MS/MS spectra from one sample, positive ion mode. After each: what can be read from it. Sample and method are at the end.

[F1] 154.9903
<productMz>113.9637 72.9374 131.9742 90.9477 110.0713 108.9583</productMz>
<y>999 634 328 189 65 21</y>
Likely inorganic or metal-containing ion. Confidence 0.80. Eluted at 13 s.

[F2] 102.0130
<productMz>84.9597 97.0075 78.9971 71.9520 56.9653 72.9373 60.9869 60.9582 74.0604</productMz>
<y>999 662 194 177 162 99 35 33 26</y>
Likely inorganic or metal-containing ion. Confidence 0.80. Eluted at 6 s.

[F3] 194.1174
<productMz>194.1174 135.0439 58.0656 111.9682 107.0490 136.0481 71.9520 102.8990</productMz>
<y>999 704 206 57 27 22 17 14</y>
<annotation>"C11H16NO2+ (precursor)" "C8H7O2+ (loss of C3H9N)" "C3H8N+" "" "" "" "" ""</annotation>
[M]+ of C11H16NO2; best candidate, uncertain: (4-carboxyphenyl)methyl-trimethylazanium, C[N+](C)(C)Cc1ccc(C(=O)O)cc1. Confidence 0.58. Eluted at 3 s.
Chance of each structure for C11H16NO2 [M]+: (4-carboxyphenyl)methyl-trimethylazanium, C[N+](C)(C)Cc1ccc(C(=O)O)cc1: 0.58 | (3-carboxyphenyl)methyl-trimethylazanium, C[N+](C)(C)Cc1cccc(C(=O)O)c1: 0.06 | other: 0.36

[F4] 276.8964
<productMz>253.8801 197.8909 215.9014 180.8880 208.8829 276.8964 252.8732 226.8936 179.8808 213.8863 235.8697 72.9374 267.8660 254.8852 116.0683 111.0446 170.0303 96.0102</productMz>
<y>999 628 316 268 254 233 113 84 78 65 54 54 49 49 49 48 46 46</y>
Likely inorganic or metal-containing ion. Confidence 0.80. Eluted at 3 s.

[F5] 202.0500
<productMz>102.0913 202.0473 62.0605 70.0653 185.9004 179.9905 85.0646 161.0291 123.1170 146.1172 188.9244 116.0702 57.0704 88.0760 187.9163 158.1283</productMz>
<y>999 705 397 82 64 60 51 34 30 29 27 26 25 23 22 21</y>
Best ion formula, uncertain: C11H8NO3+. This ion alone may not settle the call. Eluted at 18 s.

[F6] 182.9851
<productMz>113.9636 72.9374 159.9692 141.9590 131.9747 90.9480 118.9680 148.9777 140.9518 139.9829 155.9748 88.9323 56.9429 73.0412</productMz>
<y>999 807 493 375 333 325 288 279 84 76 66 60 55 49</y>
Likely inorganic or metal-containing ion. Confidence 0.80. Eluted at 2 s.

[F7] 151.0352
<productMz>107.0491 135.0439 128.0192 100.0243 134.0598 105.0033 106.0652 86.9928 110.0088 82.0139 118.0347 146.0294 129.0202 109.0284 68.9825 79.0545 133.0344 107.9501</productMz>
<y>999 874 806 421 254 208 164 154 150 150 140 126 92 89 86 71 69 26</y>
Reads as magnesium adduct ion (MgC5H7N2O2+). This scan alone may not settle the call. Confidence 0.77. Eluted at 14 s.

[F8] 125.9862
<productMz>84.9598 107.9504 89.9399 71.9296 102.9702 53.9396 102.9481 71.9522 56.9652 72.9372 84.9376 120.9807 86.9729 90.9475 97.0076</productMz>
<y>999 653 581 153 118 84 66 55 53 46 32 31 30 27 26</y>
Likely inorganic or metal-containing ion. Confidence 0.80. Eluted at 5 s.

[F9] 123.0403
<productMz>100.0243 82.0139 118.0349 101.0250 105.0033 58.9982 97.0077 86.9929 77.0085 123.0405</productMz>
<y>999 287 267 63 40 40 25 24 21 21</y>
Reads as magnesium adduct ion (MgC4H7N2O+). Confidence 0.89. Eluted at 13 s.

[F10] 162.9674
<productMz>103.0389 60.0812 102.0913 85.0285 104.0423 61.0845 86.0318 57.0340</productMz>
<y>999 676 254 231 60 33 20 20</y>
Likely inorganic or metal-containing ion. This scan alone may not settle the call. Confidence 0.78. Eluted at 14 s.

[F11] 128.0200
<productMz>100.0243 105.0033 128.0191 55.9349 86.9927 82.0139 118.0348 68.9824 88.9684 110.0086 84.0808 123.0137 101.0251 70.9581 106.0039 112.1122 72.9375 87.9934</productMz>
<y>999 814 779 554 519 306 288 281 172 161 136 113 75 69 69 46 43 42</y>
Reads as magnesium adduct ion (MgC3H6NO3+). Confidence 0.73. Eluted at 13 s.

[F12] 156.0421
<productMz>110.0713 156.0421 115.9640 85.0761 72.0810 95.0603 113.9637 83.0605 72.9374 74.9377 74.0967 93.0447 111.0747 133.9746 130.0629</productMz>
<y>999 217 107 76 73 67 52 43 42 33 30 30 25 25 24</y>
Likely inorganic or metal-containing ion. This scan alone may not settle the call. Confidence 0.78. Eluted at 13 s.

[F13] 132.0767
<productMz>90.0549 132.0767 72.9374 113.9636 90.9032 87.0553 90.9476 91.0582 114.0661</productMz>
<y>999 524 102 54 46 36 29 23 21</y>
<annotation>"C3H8NO2+ (loss of CH2N2)" "C4H10N3O2+ (precursor)" "" "" "" "" "" "" ""</annotation>
Likely Creatine, CN(CC(=O)O)C(=N)N (C4H9N3O2, [M+H]+). Likely class: Carboxylic acids and derivatives. Confidence 0.84. Eluted at 16 s.
Chance of each structure for C4H9N3O2 [M+H]+: Creatine, CN(CC(=O)O)C(=N)N: 0.84 | other: 0.16

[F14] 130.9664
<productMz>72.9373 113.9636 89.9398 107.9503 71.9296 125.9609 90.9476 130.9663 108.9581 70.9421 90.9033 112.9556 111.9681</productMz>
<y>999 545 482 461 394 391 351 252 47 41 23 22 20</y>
Likely inorganic or metal-containing ion. Confidence 0.80. Eluted at 3 s.

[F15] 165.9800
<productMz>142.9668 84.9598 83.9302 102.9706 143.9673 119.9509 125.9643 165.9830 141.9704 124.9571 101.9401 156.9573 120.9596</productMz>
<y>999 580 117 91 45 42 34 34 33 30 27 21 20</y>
Likely inorganic or metal-containing ion. Confidence 0.80. Eluted at 5 s.

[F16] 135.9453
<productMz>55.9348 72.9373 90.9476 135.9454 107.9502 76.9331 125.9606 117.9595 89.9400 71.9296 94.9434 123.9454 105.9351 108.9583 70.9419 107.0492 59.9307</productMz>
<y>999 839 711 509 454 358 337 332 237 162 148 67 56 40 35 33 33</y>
Likely inorganic or metal-containing ion. Confidence 0.80. Eluted at 7 s.

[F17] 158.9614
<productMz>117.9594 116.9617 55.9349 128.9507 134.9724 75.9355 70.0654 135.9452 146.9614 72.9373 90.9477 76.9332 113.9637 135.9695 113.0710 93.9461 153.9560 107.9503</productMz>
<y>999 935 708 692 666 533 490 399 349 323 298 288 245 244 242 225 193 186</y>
Likely inorganic or metal-containing ion. Confidence 0.80. Eluted at 14 s.

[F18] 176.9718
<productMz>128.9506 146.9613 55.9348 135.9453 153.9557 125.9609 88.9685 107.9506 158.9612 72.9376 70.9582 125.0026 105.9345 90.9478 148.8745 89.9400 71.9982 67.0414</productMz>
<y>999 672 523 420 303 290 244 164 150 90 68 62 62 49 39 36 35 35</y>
Likely inorganic or metal-containing ion. Confidence 0.80. Eluted at 3 s.

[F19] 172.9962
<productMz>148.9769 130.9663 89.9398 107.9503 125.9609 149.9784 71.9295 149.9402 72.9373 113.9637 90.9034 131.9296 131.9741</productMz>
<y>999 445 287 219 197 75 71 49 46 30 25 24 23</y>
Likely inorganic or metal-containing ion. Confidence 0.80. Eluted at 7 s.

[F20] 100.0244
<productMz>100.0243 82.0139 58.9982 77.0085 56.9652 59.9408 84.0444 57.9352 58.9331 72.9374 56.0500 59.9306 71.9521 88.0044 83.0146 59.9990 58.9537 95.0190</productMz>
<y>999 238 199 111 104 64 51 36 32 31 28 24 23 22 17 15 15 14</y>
Precursor loses H2O to 82.0139. Eluted at 14 s.

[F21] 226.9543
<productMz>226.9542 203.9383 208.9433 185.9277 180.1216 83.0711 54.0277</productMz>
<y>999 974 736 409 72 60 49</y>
Likely inorganic or metal-containing ion. Confidence 0.80. Eluted at 4 s.

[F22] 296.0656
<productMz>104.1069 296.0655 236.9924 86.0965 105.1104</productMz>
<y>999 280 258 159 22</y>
<annotation>"C5H14NO+ choline" "C8H20KNO6P+ (precursor)" "C5H11KO6P+ (loss of C3H9N)" "C5H12N+" ""</annotation>
Likely Glycero-3-phosphocholine, C[N+](C)(C)CCOP(=O)([O-])OCC(O)CO (C8H20NO6P, [M+K]+). Likely class: Glycerophospholipids. Confidence 0.87. Eluted at 15 s.
Chance of each structure for C8H20NO6P [M+K]+: Glycero-3-phosphocholine, C[N+](C)(C)CCOP(=O)([O-])OCC(O)CO: 0.87 | other: 0.13

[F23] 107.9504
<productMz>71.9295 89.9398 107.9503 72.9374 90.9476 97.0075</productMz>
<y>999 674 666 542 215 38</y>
Likely inorganic or metal-containing ion. Confidence 0.80. Eluted at 3 s.

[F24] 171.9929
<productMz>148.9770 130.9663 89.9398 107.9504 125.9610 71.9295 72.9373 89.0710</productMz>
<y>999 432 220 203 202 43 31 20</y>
Likely inorganic or metal-containing ion. Confidence 0.80. Eluted at 4 s.

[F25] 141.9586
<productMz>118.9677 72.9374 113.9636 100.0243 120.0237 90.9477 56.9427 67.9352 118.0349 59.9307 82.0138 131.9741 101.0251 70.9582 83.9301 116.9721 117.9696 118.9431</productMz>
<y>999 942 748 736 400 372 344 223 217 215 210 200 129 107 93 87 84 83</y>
Likely inorganic or metal-containing ion. Confidence 0.80. Eluted at 12 s.

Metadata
Organism: Mus musculus
Acquired on: Q Exactive
Run details: sex: female; method: C18 reverse phase, positive ESI, Q Exactive; extract: methanol-water (1:1)
Data set: ABX 3D Mouse Plates 17-21
MassIVE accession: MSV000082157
